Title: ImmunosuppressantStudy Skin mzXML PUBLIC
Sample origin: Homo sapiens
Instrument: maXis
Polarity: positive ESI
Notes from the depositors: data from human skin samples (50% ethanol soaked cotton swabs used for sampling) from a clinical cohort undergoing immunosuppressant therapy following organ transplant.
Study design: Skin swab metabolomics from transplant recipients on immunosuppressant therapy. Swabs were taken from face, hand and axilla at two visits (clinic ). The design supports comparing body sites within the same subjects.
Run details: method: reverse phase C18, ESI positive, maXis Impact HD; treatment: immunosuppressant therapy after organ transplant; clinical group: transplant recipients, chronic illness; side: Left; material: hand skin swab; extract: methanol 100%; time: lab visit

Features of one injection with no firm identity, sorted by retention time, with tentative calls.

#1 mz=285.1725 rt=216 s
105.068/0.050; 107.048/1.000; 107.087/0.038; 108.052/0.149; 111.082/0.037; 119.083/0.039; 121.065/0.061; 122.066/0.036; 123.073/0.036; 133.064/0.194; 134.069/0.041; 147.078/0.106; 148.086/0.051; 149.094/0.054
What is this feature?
Formula candidates: C14H26N2O2P+ (score 0.13, explains 42%).

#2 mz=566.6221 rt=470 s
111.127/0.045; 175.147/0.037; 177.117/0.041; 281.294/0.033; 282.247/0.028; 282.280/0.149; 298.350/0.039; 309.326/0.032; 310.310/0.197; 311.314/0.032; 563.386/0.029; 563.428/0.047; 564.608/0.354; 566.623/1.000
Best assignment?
Ion formula probably C38H80NO+. A better scan would help confirm this.

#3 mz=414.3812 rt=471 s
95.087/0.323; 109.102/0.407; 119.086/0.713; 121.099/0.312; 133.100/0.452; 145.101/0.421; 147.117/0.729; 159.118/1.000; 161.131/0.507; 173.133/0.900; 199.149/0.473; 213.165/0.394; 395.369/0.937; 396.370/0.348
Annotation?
By mass alone: 173.133 C13H17+, 159.118 C12H15+, 147.117 C11H15+, 145.101 C11H13+, 119.086 C9H11+, 109.102 C8H13+.
